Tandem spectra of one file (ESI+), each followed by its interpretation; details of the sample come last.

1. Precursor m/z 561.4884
- Strong, > 20 %: 561.4894 [C36H65O4+ precursor]
- Weak, ≤ 20 %: 81.0712 [C6H9+] 95.0863 [C7H11+] 109.1016 [C8H13+] 121.1015 [C9H13+] 123.1166 [C9H15+] 133.0873 135.1181 [C10H15+] 151.1482 [C11H19+] 279.2318 [C18H31O2+] 293.2479 [C19H33O2+] 307.2635 [C20H35O2+] 321.2801 [C21H37O2+] 391.3576 [C26H47O2+] 405.3730 [C27H49O2+] 419.3873 [C28H51O2+] 433.4055 [C29H53O2+] 449.3650 [C28H49O4+] 463.3808 [C29H51O4+ (C7H14 lost)] 543.4778 [C36H63O3+ (H2O lost)] 544.4841 559.3795
Annotation: Best ion formula, uncertain: C36H65O4+. Class: Fatty Acyls. Retention time: 6.9 min.

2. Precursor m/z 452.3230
- Strong, > 20 %: 89.0606 [C4H9O2+] 145.1234 [C8H17O2+] 155.0709 [C8H11O3+] 157.0867 [C8H13O3+] 163.1332 [C8H19O3+] 317.1970
- Weak, ≤ 20 %: 101.0966 [C6H13O+] 105.0334 [C7H5O+] 107.0698 [C4H11O3+] 107.0880 111.0446 [C6H7O2+] 129.0553 [C6H9O3+] 139.0748 [C8H11O2+] 149.0580 173.0810 [C8H13O4+] 217.1068 [C10H17O5+] 255.1588 261.1350 331.1573 449.2548 449.2914 450.2556
Annotation: Tentatively Bis[2-(2-butoxyethoxy)ethyl] hexandioate, CCCCOCCOCCOC(=O)CCCCC(=O)OCCOCCOCCCC (C22H42O8, [M+NH4]+). Retention time: 6.7 min.
Ranked candidates for C22H42O8 [M+NH4]+: 0.65 Bis[2-(2-butoxyethoxy)ethyl] hexandioate, CCCCOCCOCCOC(=O)CCCCC(=O)OCCOCCOCCCC; 0.05 bis[2-[2-(2-methylpropoxy)ethoxy]ethyl] hexanedioate, CC(C)COCCOCCOC(=O)CCCCC(=O)OCCOCCOCC(C)C; 0.30 other

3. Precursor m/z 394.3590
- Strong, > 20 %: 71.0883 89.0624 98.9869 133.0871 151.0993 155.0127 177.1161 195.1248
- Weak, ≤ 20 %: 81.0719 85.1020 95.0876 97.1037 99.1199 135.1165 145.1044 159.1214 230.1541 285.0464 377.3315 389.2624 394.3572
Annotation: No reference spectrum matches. No confident formula. Neutral losses: NH3 to 377.3315. Small ions: 135.1165 C10H15+, 85.1020 C6H13+. Retention time: 7.5 min.

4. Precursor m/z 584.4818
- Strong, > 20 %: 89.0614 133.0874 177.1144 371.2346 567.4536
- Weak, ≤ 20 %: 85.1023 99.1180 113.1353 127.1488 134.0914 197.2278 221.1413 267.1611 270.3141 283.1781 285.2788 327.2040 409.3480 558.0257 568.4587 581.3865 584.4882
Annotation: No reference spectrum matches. No confident formula. Neutral losses: NH3 to 567.4536. Small ions: 127.1488 C9H19+, 99.1180 C7H15+, 85.1023 C6H13+. Retention time: 7.9 min.

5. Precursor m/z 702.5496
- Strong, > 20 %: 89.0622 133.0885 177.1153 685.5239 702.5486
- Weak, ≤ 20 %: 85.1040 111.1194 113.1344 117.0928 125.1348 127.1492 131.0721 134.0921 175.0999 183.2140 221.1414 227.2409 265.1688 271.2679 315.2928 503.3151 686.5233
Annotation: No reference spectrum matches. No confident formula. Neutral losses: NH3 to 685.5239. Small ions: 127.1492 C9H19+. Retention time: 7.2 min.

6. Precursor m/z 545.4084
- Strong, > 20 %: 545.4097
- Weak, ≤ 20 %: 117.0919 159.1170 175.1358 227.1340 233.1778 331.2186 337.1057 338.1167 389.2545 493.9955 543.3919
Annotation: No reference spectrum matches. No confident formula. Small ions: 159.1170 C12H15+, 117.0919 C6H13O2+. Retention time: 7.9 min.

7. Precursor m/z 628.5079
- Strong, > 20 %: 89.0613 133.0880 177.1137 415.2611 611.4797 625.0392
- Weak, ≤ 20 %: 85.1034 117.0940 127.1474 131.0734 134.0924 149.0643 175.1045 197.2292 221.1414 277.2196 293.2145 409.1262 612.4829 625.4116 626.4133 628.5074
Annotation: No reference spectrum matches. No confident formula. Neutral losses: NH3 to 611.4797. Small ions: 127.1474 C9H19+. Retention time: 7.8 min.

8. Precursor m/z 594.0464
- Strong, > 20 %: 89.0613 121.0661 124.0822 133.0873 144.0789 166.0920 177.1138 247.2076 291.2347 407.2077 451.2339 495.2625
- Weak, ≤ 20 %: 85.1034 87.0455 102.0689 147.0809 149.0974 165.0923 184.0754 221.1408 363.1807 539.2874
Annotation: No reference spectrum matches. No confident formula. Small ions: 149.0974 C10H13O+, 121.0661 C8H9O+. Retention time: 6.9 min.

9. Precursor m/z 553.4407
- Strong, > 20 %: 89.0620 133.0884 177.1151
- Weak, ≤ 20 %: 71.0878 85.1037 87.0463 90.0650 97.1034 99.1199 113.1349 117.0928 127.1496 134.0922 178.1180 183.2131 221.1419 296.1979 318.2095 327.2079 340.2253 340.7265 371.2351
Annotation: Best ion formula, uncertain: C28H61N2O8+. Another ion of the same compound would help confirm this. Retention time: 7.5 min.

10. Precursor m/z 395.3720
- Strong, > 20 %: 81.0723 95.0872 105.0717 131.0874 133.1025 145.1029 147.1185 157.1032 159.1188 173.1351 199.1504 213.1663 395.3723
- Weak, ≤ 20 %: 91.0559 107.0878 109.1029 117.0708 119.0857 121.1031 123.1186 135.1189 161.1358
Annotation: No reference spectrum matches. No confident formula. Small ions: 133.1025 C10H13+, 119.0857 C9H11+, 117.0708 C9H9+. Retention time: 7.8 min.

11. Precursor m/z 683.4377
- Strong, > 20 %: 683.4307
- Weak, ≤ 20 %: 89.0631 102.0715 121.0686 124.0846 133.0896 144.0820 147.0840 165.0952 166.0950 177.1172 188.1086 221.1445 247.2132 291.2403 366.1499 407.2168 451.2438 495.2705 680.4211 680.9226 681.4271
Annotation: Best ion formula, uncertain: C35H64NaO11+. This scan alone may not settle the call. Retention time: 7.0 min.

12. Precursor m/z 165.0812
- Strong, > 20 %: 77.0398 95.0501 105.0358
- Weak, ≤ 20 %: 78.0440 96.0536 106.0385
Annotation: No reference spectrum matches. No confident formula. Small ions: 95.0501 C6H7O+. Retention time: 6.8 min.

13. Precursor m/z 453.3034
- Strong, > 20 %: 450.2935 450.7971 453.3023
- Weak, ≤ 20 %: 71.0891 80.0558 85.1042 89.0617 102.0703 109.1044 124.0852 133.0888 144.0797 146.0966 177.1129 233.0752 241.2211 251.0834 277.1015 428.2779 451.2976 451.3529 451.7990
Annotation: Best ion formula, uncertain: C22H45O9+. This spectrum alone may not be enough to confirm it. Some main peaks are unassigned, so the spectrum may be mixed. Retention time: 7.2 min.

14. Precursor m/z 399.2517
- Strong, > 20 %: 105.0337 [C7H5O+] 163.0759 [C10H11O2+]
- Weak, ≤ 20 %: 106.0381 107.0852 109.1030 119.0846 123.0101 143.0094 164.0811 199.0714 337.2043 396.3238
Annotation: Tentatively Tri(butoxyethyl)phosphate, CCCCOCCOP(=O)(OCCOCCCC)OCCOCCCC (C18H39O7P, [M+H]+). This scan alone may not settle the call. Retention time: 6.8 min.
Ranked candidates for C18H39O7P [M+H]+: 0.74 Tri(butoxyethyl)phosphate, CCCCOCCOP(=O)(OCCOCCCC)OCCOCCCC; 0.03 tris[1-(2-methylpropoxy)ethyl] phosphate, CC(C)COC(C)OP(=O)(OC(C)OCC(C)C)OC(C)OCC(C)C; 0.03 tris[2-(2-methylpropoxy)ethyl] phosphate, CC(C)COCCOP(=O)(OCCOCC(C)C)OCCOCC(C)C; 0.20 other

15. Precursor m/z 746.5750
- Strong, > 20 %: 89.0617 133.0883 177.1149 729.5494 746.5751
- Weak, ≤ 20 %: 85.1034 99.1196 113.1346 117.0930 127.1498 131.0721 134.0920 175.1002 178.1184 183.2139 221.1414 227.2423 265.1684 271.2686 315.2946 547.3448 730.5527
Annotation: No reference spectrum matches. No confident formula. Neutral losses: NH3 to 729.5494. Retention time: 7.4 min.

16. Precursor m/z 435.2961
- Strong, > 20 %: 155.0708 [C8H11O3+] 157.0853 [C8H13O3+] 173.0806 [C8H13O4+] 266.2851
- Weak, ≤ 20 %: 83.0510 89.0609 [C4H9O2+] 105.0343 [C7H5O+] 107.0703 [C4H11O3+] 111.0448 [C6H7O2+] 133.1000 [C10H13+] 145.1240 151.0763 [C9H11O2+] 155.0102 156.0741 158.0916 163.1337 [C8H19O3+ (piece *OCCOCCOCCCC)] 184.0748 217.1067 [C10H17O5+] 255.1612 261.1350 [C12H21O6+] 284.2935 317.1917
Annotation: [M+H]+ of C22H42O8, probably Bis[2-(2-butoxyethoxy)ethyl] hexandioate, CCCCOCCOCCOC(=O)CCCCC(=O)OCCOCCOCCCC. Retention time: 6.7 min.
Ranked candidates for C22H42O8 [M+H]+: 0.72 Bis[2-(2-butoxyethoxy)ethyl] hexandioate, CCCCOCCOCCOC(=O)CCCCC(=O)OCCOCCOCCCC; 0.05 bis[2-[2-(2-methylpropoxy)ethoxy]ethyl] hexanedioate, CC(C)COCCOCCOC(=O)CCCCC(=O)OCCOCCOCC(C)C; 0.23 other

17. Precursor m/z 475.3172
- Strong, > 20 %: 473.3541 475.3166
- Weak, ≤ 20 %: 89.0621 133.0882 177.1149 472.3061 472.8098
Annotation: Best ion formula, uncertain: C27H43N2O5+. This spectrum alone may not be enough to confirm it. Some main peaks are unassigned, so the spectrum may be mixed. Retention time: 7.2 min.

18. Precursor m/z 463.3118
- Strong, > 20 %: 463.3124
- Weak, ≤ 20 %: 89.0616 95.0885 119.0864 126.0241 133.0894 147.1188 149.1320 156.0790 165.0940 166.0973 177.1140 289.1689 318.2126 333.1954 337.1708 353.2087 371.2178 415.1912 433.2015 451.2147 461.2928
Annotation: Best ion formula, uncertain: C24H44N2NaO5+. Another ion of the same compound would help confirm this. Retention time: 7.2 min.

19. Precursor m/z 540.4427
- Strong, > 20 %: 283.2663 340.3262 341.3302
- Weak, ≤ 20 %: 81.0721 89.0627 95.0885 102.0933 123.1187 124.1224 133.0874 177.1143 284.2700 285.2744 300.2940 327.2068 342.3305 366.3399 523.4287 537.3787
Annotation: Best ion formula, uncertain: C28H62NO8+. This scan alone may not settle the call. Retention time: 7.8 min.

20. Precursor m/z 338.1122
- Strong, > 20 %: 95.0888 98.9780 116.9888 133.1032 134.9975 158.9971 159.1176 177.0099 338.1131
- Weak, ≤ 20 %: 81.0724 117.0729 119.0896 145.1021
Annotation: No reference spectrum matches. No confident formula. Small ions: 159.1176 C12H15+, 145.1021 C11H13+. Retention time: 7.8 min.

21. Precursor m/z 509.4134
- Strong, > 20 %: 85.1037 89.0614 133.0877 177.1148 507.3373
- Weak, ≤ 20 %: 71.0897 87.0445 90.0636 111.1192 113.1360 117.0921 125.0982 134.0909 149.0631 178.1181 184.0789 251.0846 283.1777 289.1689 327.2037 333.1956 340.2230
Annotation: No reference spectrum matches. No confident formula. Small ions: 117.0921 C6H13O2+, 87.0445 C4H7O2+. Retention time: 7.3 min.

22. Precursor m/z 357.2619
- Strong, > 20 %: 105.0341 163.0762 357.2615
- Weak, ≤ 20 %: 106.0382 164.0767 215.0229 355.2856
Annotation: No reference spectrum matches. Ranked ion formulas (unconfirmed): C20H37O5+, score 0.33. Retention time: 6.6 min.

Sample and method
Organism: Homo sapiens
Acquired on: maXis
Preparation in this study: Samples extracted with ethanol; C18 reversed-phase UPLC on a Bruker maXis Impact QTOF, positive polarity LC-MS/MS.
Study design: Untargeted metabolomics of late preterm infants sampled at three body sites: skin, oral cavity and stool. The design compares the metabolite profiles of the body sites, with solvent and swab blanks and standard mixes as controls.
Clinical group: healthy late preterm infant
Material: feces
Method: C18 RP-UPLC maXis Impact positive mode
Keywords: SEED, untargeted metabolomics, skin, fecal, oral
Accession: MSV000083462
